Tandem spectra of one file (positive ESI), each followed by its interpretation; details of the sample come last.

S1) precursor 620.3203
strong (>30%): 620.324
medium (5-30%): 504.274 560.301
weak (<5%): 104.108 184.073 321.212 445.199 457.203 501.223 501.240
Precursor loses C2H4O2 to 560.301. By mass alone: 104.108 C5H14NO+. Eluted at 1.8 min.

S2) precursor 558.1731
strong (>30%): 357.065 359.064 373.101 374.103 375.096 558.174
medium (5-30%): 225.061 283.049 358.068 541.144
Formula candidates: C23H32N3O11S+ (score 0.28, explains 92%); C26H28N3O11+ (score 0.12, explains 89%); C27H32N3O6S2+ (score 0.12, explains 93%). Eluted at 3.0 min.

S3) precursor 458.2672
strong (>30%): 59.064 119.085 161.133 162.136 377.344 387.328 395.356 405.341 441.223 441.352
By mass alone: 161.133 C12H17+, 119.085 C9H11+. Eluted at 1.0 min.

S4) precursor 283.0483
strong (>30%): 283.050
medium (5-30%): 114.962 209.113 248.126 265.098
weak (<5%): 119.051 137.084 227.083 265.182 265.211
Unknown. Eluted at 0.6 min.

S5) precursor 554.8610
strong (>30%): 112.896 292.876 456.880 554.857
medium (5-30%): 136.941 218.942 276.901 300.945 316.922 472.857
Reads as inorganic or metal-containing ion. Eluted at 0.4 min.

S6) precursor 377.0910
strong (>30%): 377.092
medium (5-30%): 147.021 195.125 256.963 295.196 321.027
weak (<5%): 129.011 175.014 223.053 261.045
Probably not a sample metabolite as such: iron adduct ion, FeC17H23NO5+. Eluted at 2.1 min.

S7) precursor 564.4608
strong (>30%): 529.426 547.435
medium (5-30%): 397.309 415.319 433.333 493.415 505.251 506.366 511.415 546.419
Precursor loses NH3 to 547.435, H2O + NH3 to 529.426. Eluted at 2.2 min.

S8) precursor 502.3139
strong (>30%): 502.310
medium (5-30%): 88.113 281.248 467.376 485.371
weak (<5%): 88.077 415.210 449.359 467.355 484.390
By mass alone: 88.113 C5H14N+, 88.077 C4H10NO+. Eluted at 1.1 min.

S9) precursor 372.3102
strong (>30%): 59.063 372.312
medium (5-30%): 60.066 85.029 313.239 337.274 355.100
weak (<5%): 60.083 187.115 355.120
Tentative composition C21H42NO4+. Eluted at 1.1 min.

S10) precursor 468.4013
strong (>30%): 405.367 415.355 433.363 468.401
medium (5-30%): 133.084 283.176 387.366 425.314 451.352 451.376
Precursor loses NH3 to 451.376, H2O + NH3 to 433.363. Eluted at 3.0 min.

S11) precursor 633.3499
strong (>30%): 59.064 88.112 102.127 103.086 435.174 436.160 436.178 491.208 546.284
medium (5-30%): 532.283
By mass alone: 103.086 C4H11N2O+, 102.127 C6H16N+, 88.112 C5H14N+. Eluted at 3.0 min.

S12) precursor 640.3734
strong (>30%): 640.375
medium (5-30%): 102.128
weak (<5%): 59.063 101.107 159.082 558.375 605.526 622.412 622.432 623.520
By mass alone: 102.128 C6H16N+, 101.107 C5H13N2+. Eluted at 2.9 min.

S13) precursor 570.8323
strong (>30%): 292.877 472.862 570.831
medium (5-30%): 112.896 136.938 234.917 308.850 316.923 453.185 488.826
Reads as inorganic or metal-containing ion. Eluted at 0.5 min.

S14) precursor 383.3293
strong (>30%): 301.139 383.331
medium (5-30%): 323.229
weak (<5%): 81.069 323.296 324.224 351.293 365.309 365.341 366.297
Tentative composition C27H43O+. The call may need more than this one scan. Eluted at 3.0 min.

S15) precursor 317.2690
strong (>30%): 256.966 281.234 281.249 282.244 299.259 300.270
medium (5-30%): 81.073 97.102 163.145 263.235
Composition C18H37O4+; not identified further. Eluted at 2.9 min.

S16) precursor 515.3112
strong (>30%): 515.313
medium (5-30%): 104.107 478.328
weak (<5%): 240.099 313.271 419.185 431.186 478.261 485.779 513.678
By mass alone: 104.107 C5H14NO+. Eluted at 1.6 min.

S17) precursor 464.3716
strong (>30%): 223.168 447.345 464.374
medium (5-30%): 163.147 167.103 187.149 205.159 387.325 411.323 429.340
C28H50NO4+; most likely C28H46O4 as [M+NH4]+. No structure assigned. Eluted at 1.8 min.
Peak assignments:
  163.147 C12H19+
  187.149 C14H19+
  205.159 C14H21O+
  223.168 C14H23O2+
  387.325 C26H43O2+ (loss of C2H7NO2)
  447.345 C28H47O4+ (loss of NH3)
  464.374 precursor

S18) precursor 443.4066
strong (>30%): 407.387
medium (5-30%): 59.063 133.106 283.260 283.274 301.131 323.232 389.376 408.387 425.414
Precursor loses 2 H2O to 407.387, 3 H2O to 389.376. Formula candidates: C27H55O4+ (score 0.61, explains 42%). Top candidate: [M+H]+ of C27H54O4. Under C27H55O4+: assigned ions: 407.387 C27H51O2+, 389.376 C27H49O+. Eluted at 3.0 min.

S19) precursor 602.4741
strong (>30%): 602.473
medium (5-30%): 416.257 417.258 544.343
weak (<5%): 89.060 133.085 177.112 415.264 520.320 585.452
By mass alone: 89.060 C4H9O2+. Eluted at 1.6 min.

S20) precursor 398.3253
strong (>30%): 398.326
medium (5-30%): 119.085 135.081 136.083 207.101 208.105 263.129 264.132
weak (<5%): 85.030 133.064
Tentative composition C23H44NO4+. Eluted at 1.1 min.

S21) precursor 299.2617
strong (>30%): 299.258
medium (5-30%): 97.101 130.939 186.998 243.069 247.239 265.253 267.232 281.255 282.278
By mass alone: 97.101 C7H13+. Eluted at 2.6 min.

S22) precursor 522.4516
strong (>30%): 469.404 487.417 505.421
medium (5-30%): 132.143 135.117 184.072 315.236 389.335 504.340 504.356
Precursor loses H2O + NH3 to 487.417. By mass alone: 135.117 C10H15+. Eluted at 3.0 min.

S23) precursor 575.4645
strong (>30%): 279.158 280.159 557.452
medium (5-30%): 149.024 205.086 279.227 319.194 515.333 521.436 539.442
Precursor loses H2O to 557.452, 2 H2O to 539.442, 3 H2O to 521.436. Eluted at 2.2 min.

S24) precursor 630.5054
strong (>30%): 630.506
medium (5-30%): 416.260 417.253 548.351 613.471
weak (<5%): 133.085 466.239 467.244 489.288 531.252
Tentative composition C32H70NO10+. What was isolated is the M+2 isotope of that ion. Eluted at 2.4 min.

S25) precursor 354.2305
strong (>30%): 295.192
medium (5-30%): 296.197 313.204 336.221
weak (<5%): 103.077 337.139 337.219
Formula candidates: C16H36NO5S+ (score 0.15, explains 44%); C18H33N3O2P+ (score 0.12, explains 63%). Eluted at 2.3 min.

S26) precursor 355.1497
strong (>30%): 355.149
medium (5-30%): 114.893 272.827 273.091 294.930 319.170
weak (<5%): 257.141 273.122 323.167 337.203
Unassigned. Eluted at 0.5 min.

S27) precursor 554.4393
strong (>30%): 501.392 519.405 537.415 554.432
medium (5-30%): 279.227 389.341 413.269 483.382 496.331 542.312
Precursor loses NH3 to 537.415, H2O + NH3 to 519.405. Eluted at 1.2 min.

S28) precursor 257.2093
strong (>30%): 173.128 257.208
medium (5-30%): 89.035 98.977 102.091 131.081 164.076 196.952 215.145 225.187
Unknown. Eluted at 1.1 min.

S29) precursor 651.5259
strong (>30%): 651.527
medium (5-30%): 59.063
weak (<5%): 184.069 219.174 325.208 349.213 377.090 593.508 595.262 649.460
Tentative composition C38H71N2O6+. Another ion of the same compound would help confirm this. Eluted at 1.9 min.

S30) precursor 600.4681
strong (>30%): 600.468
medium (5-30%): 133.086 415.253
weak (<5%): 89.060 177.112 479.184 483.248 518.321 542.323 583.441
Tentatively Polidocanol, CCCCCCCCCCCCOCCOCCOCCOCCOCCOCCOCCOCCOCCO or a related isomer (C30H62O10, [M+NH4]+). Eluted at 1.4 min.
Peak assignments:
  89.060 C4H9O2+
  133.086 C6H13O3+
  177.112 C8H17O4+
  415.253 C18H39O10+ (loss of C12H27N)
  583.441 C30H63O10+ (loss of NH3)
  600.468 precursor
Chance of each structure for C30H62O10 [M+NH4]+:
  0.64 Polidocanol, CCCCCCCCCCCCOCCOCCOCCOCCOCCOCCOCCOCCOCCO
  0.03 CCCCCCCCCCC(C)OCCOCCOCCOCCOCCOCCOCCOCCOCCO (in silico)
  0.33 something else

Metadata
Study design: Tibialis anterior muscle from wild type mice and mdx/mTR mice, a model of muscular dystrophy, was profiled by metabolomics and shotgun lipidomics. The two genotype groups (6 mice each) are compared.
This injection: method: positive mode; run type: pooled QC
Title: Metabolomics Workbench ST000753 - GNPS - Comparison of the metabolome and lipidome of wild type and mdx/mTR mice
Tags: Metabolomics Workbench, ST000753, MS analysis
